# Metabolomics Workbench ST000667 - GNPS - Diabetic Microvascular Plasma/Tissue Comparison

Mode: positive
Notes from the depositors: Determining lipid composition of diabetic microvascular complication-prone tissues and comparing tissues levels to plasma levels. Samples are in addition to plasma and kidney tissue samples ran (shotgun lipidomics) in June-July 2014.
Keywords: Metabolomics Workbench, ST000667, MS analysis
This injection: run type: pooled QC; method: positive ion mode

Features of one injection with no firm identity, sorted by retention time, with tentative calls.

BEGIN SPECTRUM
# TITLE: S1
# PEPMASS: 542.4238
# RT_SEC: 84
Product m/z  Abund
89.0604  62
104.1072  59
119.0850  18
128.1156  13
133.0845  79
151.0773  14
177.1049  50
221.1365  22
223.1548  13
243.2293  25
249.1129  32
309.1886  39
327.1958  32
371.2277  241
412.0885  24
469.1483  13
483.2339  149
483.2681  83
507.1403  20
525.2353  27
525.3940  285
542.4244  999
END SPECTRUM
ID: Tentative composition C27H60NO9+.

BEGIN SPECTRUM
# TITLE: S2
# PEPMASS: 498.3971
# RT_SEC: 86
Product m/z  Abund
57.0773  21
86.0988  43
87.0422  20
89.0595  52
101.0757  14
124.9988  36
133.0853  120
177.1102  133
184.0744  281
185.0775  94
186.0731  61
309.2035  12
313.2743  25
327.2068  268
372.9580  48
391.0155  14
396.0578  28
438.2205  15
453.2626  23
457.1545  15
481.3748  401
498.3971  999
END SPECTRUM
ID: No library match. No confident formula. Mass differences fit NH3 to 481.3748. Fragments with one fitting formula: 89.0595 C4H9O2+.

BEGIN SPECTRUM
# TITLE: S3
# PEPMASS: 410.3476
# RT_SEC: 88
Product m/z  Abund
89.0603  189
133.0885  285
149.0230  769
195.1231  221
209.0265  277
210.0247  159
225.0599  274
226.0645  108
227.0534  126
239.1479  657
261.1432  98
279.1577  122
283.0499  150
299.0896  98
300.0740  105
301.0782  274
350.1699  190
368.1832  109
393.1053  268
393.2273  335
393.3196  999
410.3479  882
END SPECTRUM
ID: Composition C21H48NO6+; not identified further. This scan alone may not settle the call.

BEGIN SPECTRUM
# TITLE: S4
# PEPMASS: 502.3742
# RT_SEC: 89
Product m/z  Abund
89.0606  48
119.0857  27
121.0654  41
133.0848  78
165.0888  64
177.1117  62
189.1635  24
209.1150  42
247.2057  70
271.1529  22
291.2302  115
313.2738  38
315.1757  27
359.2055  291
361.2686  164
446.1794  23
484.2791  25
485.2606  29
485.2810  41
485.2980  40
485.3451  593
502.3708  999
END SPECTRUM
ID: C27H52NO7+; most likely C27H48O7 as [M+NH4]+. No structure assigned.
Assigned peaks: 502.3708 C27H52NO7+ precursor | 485.3451 C27H49O7+ (NH3 lost) | 359.2055 C18H31O7+ (C9H21N lost) | 313.2738 C19H37O3+ (C8H15NO4 lost) | 247.2057 C17H27O+ | 189.1635 C14H21+ | 121.0654 C8H9O+ | 119.0857 C9H11+
Candidates for C27H48O7 [M+NH4]+, with the chance of each: CCCCCCC(C)(C)c1ccc(OCCOCCOCCOCCOCCOCCO)cc1 0.13 | CCCCCCCCCc1ccc(OCCOCCOCCOCCOCCOCCO)cc1 0.12 | other 0.75

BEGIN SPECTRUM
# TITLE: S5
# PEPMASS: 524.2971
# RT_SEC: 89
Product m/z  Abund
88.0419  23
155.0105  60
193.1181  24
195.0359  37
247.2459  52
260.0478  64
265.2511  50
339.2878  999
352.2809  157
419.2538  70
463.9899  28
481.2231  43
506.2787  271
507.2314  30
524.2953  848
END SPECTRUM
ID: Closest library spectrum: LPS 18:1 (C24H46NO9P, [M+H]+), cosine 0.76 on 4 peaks; too weak to name it. No confident formula.

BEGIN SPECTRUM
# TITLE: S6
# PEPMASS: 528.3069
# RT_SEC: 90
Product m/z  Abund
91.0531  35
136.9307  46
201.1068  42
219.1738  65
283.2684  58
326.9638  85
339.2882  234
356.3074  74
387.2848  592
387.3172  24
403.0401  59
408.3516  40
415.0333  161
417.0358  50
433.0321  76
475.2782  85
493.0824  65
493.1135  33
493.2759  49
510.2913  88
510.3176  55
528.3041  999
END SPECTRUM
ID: Composition C27H47NO7P+; not identified further. This scan alone may not settle the call.

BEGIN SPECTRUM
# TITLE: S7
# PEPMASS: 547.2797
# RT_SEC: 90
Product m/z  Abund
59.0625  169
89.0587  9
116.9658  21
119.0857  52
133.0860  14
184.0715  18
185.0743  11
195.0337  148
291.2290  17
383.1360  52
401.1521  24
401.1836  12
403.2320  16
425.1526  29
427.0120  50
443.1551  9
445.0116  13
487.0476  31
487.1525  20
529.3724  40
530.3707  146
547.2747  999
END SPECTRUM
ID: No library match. No confident formula. Fragments with one fitting formula: 119.0857 C9H11+, 89.0587 C4H9O2+.

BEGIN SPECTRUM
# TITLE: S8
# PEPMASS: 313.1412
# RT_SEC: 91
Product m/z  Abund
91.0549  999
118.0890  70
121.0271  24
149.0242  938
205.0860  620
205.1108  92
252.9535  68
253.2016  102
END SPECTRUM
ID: Likely Benzyl butyl phthalate, CCCCOC(=O)c1ccccc1C(=O)OCc1ccccc1 or a close isomer (C19H20O4, [M+H]+). Class: Benzene and substituted derivatives.
Assigned peaks: 205.0860 C12H13O3+ (C7H8O lost) | 149.0242 C8H5O3+ (C11H16O lost) | 91.0549 C7H7+
Candidates for C19H20O4 [M+H]+, with the chance of each: Benzyl butyl phthalate, CCCCOC(=O)c1ccccc1C(=O)OCc1ccccc1 0.44 | other 0.56

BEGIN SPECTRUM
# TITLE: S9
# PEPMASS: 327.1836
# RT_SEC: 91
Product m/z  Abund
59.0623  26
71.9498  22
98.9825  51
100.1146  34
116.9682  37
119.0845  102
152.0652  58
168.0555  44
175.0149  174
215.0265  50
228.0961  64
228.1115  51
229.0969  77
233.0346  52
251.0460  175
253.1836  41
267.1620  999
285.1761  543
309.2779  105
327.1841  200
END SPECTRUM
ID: Likely metal adduct ion.

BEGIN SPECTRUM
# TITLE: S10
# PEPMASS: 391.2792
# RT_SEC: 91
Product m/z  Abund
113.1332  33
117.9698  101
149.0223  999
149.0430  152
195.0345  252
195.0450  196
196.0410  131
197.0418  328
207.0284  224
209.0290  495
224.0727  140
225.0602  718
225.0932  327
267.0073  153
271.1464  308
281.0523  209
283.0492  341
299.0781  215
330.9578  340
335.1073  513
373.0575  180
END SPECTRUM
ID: Composition C24H39O4+; not identified further. This scan alone may not settle the call. Much of the strong signal is not assigned to this ion.

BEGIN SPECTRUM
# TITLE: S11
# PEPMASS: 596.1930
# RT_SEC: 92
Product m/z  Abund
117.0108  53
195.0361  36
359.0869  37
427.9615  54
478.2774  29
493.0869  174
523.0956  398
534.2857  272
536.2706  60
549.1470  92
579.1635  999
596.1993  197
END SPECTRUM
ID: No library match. Candidate ion formulas, none certain: C37H30N3O3S+ (69% of fragment height).

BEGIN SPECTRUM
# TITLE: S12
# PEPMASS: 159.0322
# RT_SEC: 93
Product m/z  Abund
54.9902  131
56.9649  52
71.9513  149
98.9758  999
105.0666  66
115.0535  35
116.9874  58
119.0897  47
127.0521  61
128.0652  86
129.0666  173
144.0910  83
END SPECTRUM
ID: Likely inorganic or metal-containing ion.

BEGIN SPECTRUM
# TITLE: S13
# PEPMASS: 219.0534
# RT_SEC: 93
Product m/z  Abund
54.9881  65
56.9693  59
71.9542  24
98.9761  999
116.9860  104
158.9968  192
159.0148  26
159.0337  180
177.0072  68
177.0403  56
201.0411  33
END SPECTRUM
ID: Likely metal adduct ion.

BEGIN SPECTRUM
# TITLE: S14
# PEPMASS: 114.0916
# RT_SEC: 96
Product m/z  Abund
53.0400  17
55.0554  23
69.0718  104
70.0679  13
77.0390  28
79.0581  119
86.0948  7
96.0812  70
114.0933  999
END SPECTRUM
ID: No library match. No confident formula. Mass differences fit H2O to 96.0812, CH3NO to 69.0718. Fragments with one fitting formula: 96.0812 C6H10N+.

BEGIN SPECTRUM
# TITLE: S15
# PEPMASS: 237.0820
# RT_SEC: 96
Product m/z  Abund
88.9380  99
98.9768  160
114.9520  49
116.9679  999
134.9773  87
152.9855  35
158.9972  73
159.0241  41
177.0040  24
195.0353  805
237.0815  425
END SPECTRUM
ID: Likely calcium adduct ion: CaC8H21O3S+.

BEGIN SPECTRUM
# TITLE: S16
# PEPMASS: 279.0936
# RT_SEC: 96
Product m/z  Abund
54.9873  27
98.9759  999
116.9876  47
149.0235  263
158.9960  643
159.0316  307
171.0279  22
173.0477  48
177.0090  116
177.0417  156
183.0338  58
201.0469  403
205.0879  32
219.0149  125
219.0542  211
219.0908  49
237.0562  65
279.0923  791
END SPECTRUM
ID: Composition C18H16OP+; not identified further. Much of the strong signal is not assigned to this ion.

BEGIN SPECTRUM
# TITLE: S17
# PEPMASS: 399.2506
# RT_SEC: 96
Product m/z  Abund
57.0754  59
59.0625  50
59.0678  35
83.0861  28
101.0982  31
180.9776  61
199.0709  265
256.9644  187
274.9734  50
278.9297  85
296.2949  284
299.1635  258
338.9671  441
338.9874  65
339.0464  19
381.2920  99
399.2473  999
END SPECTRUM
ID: Tentative composition C18H40O7P+. This scan alone may not settle the call.

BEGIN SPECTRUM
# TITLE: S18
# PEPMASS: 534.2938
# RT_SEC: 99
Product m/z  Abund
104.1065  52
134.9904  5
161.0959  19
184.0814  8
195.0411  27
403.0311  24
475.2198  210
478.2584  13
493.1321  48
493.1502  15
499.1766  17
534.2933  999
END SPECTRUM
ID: C24H50KNO7P+; most likely C24H50NO7P as [M+K]+. No structure assigned.
Assigned peaks: 534.2933 C24H50KNO7P+ precursor | 475.2198 C21H41KO7P+ (C3H9N lost) | 161.0959 C11H13O+ | 104.1065 C5H14NO+

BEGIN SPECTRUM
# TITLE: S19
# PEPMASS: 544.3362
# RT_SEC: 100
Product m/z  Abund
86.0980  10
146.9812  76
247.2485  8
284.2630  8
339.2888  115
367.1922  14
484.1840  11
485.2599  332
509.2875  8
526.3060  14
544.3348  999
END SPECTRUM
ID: Composition C26H52NNaO7P+; not identified further. This scan alone may not settle the call.

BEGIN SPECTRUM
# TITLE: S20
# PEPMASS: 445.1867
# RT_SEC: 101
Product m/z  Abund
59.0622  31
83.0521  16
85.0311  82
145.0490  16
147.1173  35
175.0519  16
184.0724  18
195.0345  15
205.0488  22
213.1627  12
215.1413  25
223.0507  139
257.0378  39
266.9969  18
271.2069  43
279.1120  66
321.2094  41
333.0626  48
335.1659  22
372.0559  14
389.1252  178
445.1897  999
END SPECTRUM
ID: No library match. No confident formula. Mass differences fit C4H8 to 389.1252. Fragments with one fitting formula: 147.1173 C11H15+.

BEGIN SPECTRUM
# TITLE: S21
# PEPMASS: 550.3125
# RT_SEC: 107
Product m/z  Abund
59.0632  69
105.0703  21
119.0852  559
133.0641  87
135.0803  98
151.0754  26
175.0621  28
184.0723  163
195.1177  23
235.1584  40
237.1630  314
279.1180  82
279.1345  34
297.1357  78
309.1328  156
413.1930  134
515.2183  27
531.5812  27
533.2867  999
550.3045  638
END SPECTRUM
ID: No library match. Candidate ion formulas, none certain: C33H44NO6+ (83% of fragment height); C26H49NO9P+ (88% of fragment height); C28H44N3O8+ (88% of fragment height). Under C33H44NO6+: main product ions: 533.2867 C33H41O6+, 413.1930 C24H29O6+, 309.1328 C16H21O6+, 279.1180 C22H15+, 237.1630 C18H21+, 135.0803 C9H11O+, 133.0641 C9H9O+, 119.0852 C9H11+. Mass differences fit NH3 to 533.2867.

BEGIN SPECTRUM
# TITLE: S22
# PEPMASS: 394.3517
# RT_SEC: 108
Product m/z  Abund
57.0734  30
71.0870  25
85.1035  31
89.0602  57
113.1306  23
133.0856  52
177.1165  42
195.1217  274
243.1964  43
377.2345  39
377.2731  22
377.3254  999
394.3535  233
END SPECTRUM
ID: Tentative composition C21H48NO5+. This scan alone may not settle the call.
Assigned peaks: 394.3535 C21H48NO5+ precursor | 377.3254 C21H45O5+ (NH3 lost) | 195.1217 C8H19O5+ (C13H29N lost)
Candidates for C21H44O5 [M+NH4]+, with the chance of each: 2-[2-[2-(2-tridecoxyethoxy)ethoxy]ethoxy]ethanol, CCCCCCCCCCCCCOCCOCCOCCOCCO 0.21 | 2-[2-[2-[2-(11-methyldodecoxy)ethoxy]ethoxy]ethoxy]ethanol, CC(C)CCCCCCCCCCOCCOCCOCCOCCO 0.04 | other 0.75
